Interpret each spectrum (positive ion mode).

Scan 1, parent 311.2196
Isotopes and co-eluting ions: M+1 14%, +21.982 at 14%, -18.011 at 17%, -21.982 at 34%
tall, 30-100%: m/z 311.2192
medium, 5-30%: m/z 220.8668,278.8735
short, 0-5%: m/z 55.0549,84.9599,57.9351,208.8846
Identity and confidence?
Ion formula C16H32NaO4+; adduct and structure open. Another ion of the same compound would help confirm this. Retention 1.1 min. CE 40.

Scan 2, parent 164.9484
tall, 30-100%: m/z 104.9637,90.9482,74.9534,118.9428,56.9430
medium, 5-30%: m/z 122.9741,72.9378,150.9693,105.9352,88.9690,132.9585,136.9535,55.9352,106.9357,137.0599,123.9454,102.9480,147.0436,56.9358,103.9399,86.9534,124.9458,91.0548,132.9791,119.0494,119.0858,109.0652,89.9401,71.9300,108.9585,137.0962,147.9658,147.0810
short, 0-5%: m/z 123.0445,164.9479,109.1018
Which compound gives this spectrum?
Reads as inorganic or metal-containing ion. Estimated probability 0.80. The spectrum may be mixed. Retention 1.1 min. CE 40.

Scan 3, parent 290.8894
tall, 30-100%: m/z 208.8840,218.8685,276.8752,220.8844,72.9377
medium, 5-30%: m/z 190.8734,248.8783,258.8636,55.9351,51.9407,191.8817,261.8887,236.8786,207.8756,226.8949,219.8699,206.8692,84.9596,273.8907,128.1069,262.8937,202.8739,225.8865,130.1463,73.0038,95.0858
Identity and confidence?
Reads as inorganic or metal-containing ion. Estimated probability 0.80. The spectrum may be mixed. Retention 1.1 min. CE 40.

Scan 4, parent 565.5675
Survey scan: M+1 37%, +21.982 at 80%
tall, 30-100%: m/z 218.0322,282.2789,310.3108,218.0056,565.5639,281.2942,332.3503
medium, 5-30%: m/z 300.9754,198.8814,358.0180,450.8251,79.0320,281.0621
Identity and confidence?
Ion formula C36H73N2O2+; adduct and structure open. This scan alone may not settle the call. Retention 1.1 min. CE 40.

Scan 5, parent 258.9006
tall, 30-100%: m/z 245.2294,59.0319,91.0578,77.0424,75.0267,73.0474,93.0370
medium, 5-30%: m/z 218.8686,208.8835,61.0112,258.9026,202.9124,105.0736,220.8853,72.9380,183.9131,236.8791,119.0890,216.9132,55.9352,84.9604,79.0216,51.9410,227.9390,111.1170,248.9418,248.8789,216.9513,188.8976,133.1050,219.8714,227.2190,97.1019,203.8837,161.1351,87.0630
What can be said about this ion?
No annotation. The spectrum may be mixed. Retention 1.1 min. CE 40.

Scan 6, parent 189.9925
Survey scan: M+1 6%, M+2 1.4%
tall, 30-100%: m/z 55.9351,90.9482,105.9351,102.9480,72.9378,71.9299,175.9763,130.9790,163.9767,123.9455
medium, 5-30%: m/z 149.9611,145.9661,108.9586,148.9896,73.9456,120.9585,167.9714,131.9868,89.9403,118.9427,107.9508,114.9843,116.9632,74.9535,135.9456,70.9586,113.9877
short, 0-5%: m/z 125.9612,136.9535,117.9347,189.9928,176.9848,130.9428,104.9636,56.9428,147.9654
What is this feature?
Reads as inorganic or metal-containing ion. Estimated probability 0.80. Retention 1.1 min. CE 40.

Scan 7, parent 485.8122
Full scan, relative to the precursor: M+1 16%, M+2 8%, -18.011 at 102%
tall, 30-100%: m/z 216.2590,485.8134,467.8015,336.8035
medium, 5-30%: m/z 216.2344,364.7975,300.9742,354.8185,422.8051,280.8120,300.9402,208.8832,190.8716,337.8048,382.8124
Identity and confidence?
Reads as inorganic or metal-containing ion. Estimated probability 0.65. Retention 1.1 min. CE 40.

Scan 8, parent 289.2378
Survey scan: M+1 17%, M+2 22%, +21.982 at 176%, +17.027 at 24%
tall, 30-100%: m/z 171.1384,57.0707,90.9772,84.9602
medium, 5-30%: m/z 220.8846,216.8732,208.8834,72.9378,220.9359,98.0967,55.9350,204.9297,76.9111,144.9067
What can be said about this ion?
Peaks explained: 171.1384 C10H19O2+, 57.0707 C4H9+. Likely formula C16H32O4 ([M+H]+, ion C16H33O4+). Some main peaks are unassigned, so the spectrum may be mixed. Retention 1.1 min. CE 40.

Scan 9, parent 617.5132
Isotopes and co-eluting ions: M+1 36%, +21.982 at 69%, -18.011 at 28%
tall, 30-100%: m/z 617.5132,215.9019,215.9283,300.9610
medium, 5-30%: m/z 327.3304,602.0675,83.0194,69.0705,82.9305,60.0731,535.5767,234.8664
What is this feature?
Reads as inorganic or metal-containing ion. Estimated probability 0.65. Retention 1.1 min. CE 40.

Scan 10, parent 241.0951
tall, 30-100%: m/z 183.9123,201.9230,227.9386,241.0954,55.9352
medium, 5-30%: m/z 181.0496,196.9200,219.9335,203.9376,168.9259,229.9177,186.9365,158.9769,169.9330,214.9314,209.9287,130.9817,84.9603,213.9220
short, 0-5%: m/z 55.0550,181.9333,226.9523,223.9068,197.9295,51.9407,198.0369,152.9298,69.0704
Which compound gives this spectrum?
Reads as inorganic or metal-containing ion. Estimated probability 0.80. The spectrum may be mixed. Retention 1.1 min. CE 40.

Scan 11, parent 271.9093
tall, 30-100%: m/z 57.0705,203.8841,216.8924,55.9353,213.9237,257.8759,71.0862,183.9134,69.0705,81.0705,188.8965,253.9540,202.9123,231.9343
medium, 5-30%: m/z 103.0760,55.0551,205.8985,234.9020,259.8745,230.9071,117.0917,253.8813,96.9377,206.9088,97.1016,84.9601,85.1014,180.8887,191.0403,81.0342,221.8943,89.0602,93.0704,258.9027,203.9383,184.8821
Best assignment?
Reads as inorganic or metal-containing ion. Estimated probability 0.80. The spectrum may be mixed. Retention 1.1 min. CE 40.

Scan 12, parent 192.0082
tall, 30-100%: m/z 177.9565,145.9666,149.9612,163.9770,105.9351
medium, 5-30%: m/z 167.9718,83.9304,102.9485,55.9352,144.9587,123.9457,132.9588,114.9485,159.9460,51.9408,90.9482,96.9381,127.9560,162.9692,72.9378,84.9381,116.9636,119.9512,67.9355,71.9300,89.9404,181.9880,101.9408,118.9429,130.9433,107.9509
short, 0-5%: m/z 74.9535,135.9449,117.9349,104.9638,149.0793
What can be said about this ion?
Reads as inorganic or metal-containing ion. Estimated probability 0.80. The spectrum may be mixed. Retention 1.1 min. CE 40.

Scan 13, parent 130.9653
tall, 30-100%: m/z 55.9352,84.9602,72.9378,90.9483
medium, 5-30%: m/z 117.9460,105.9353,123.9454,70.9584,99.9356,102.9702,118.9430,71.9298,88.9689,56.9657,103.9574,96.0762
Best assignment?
Reads as inorganic or metal-containing ion. Estimated probability 0.80. The spectrum may be mixed. Retention 1.1 min. CE 40.

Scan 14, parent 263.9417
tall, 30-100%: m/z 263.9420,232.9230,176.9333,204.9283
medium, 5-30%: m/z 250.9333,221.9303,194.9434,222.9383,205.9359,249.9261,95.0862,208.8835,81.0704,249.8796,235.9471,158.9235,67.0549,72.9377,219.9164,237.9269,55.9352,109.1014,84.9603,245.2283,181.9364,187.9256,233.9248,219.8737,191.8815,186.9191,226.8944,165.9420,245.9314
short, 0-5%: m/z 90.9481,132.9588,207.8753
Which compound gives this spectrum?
Reads as inorganic or metal-containing ion. Estimated probability 0.80. The spectrum may be mixed. Retention 1.1 min. CE 40.

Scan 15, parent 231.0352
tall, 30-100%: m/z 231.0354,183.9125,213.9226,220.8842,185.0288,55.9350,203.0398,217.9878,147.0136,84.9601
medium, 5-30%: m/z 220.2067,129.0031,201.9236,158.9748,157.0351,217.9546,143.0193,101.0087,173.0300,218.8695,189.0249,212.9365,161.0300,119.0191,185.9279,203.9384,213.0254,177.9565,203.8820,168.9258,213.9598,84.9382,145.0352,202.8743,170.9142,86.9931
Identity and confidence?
Neutral losses: CO to 203.0398. The spectrum may be mixed. Retention 1.1 min. CE 40.

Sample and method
Species: Triticum aestivum
Mass spectrometer: Thermo Q Exactive HF-X Orbitrap
Method: positive polarity, C18
Extract: 80% methanol
Strain: Zhoumai 22
Material: grain
Sample: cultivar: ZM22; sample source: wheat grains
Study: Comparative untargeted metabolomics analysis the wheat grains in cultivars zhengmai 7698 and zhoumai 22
